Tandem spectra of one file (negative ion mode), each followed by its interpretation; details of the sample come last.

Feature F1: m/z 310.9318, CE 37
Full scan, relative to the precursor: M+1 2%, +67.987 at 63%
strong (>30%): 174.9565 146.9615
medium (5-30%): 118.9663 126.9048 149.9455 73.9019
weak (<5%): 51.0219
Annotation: Reads as inorganic or metal-containing ion. tR 1821 s.

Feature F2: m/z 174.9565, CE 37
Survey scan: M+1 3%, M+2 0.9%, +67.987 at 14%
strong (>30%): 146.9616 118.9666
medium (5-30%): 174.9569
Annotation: Reads as inorganic or metal-containing ion. tR 1823 s.

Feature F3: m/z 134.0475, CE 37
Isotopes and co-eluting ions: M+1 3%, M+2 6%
strong (>30%): 134.0477 [precursor] 107.0369 [C4H3N4- (HCN lost)]
weak (<5%): 86.2813 56.0301 56.5527
Annotation: C5H4N5-; most likely C5H5N5 as [M-H]-. No structure assigned. A better scan would help confirm this. tR 1823 s.
Ranked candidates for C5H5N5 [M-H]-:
- Adenine, Nc1nc[nH]c2ncnc1-2 (0.44)
- 1H-Pyrazolo[3,4-d]pyrimidin-4-amine, Nc1ncnc2[nH]ncc12 (0.16)
- none of these (0.40)

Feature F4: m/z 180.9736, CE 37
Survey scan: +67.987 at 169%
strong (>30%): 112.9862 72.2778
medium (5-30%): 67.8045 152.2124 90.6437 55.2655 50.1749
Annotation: Composition C3HF3NaO4-; not identified further. Another ion of the same compound would help confirm this. Much of the strong signal is not assigned to this ion. tR 1824 s.

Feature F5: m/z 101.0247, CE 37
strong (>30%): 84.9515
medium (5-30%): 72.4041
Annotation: Ion formula probably C4H5O3-. Another ion of the same compound would help confirm this. The spectrum may be mixed. tR 1830 s.

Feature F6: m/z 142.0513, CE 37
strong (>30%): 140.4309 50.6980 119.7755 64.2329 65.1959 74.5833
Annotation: Composition C6H8NO3-; not identified further. A better scan would help confirm this. Much of the strong signal is not assigned to this ion. tR 1832 s.

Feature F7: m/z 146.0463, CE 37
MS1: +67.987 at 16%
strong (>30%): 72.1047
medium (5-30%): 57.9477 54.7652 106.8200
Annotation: Ion formula probably C5H8NO4-. Another ion of the same compound would help confirm this. Much of the strong signal is not assigned to this ion. tR 1834 s.

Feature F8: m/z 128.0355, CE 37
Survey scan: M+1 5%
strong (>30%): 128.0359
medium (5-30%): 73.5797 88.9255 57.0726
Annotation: Composition C5H6NO3-; not identified further. A better scan would help confirm this. tR 1838 s.

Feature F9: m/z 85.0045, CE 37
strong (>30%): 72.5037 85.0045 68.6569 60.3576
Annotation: Composition C2HN2O2-; not identified further. A better scan would help confirm this. Much of the strong signal is not assigned to this ion. tR 1838 s.

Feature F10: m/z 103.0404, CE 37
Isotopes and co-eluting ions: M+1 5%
strong (>30%): 59.0138 [C2H3O2- (C2H4O lost)]
medium (5-30%): 71.3981 68.9760 75.7972
Annotation: Composition C4H7O3-; not identified further. A better scan would help confirm this. tR 1846 s.

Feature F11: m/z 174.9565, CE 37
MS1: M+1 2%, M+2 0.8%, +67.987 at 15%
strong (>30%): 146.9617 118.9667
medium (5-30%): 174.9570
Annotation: Reads as inorganic or metal-containing ion. tR 1847 s.

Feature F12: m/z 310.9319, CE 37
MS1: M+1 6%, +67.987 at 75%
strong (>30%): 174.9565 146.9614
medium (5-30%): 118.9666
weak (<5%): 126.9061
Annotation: Reads as inorganic or metal-containing ion. A better scan would help confirm this. tR 1848 s.

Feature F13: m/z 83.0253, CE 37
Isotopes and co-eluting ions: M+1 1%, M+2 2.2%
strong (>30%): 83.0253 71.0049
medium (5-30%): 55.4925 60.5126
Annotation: Composition C3H3N2O-; not identified further. A better scan would help confirm this. tR 1849 s.

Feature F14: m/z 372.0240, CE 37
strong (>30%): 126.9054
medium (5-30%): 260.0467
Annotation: Reads as inorganic or metal-containing ion. The spectrum may be mixed. tR 1849 s.

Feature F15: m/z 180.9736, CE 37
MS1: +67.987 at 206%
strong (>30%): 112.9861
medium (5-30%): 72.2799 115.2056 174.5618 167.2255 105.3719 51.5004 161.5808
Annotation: Ion formula probably C3HF3NaO4-. Another ion of the same compound would help confirm this. Much of the strong signal is not assigned to this ion. tR 1849 s.

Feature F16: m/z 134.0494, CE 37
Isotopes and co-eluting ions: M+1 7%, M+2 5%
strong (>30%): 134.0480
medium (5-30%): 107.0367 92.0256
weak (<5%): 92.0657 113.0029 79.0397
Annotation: No confident match or formula. tR 1850 s.

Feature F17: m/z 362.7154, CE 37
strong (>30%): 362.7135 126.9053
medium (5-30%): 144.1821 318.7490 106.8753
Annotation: Reads as inorganic or metal-containing ion. tR 1850 s.

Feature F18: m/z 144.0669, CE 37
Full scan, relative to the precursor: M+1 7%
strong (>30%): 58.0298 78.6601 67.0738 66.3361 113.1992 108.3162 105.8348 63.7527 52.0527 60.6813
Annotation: C6H10NO3-; most likely C6H11NO3 as [M-H]-. No structure assigned. Much of the strong signal is not assigned to this ion. tR 1851 s.

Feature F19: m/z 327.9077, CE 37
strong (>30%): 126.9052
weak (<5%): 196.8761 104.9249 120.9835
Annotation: Reads as inorganic or metal-containing ion. tR 1852 s.

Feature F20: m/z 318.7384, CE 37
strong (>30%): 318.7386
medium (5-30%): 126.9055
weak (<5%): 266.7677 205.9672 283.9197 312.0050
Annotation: Reads as inorganic or metal-containing ion. tR 1853 s.

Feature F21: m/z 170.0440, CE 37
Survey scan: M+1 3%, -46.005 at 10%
strong (>30%): 102.0563 [C4H8NO2- (CHNaO2 lost)]
medium (5-30%): 71.0515 71.0475
weak (<5%): 104.3188
Annotation: Composition C5H9NNaO4-; not identified further. Another ion of the same compound would help confirm this. tR 1853 s.

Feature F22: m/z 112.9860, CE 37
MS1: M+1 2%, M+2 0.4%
strong (>30%): 68.9959 [CF3- (CO2 lost)]
medium (5-30%): 72.1371 72.1338
weak (<5%): 59.3102 74.7561 87.8160
Annotation: C2F3O2-; most likely C2HF3O2 as [M-H]-. No structure assigned. A better scan would help confirm this. tR 1854 s.
Ranked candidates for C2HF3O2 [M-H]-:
- Trifluoroacetic acid, O=C(O)C(F)(F)F (0.46)
- 2,2-difluoro-2-hydroxyacetyl fluoride, O=C(F)C(O)(F)F (0.12)
- fluoro 2,2-difluoroacetate, O=C(OF)C(F)F (0.03)
- none of these (0.39)

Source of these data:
Organism: Mus musculus
Acquired on: Thermo Q Exactive Plus Orbitrap
Study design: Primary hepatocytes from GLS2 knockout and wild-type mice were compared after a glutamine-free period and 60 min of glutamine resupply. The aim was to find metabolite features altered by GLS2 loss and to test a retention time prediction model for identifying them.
Time: 60 min after glutamine
Treatment: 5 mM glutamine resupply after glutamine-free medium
Genotype: wild type
Material: primary hepatocytes
Sample: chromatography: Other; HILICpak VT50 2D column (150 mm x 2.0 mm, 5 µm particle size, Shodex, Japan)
Project: GLS2KO vs WT mouse hepatocytes
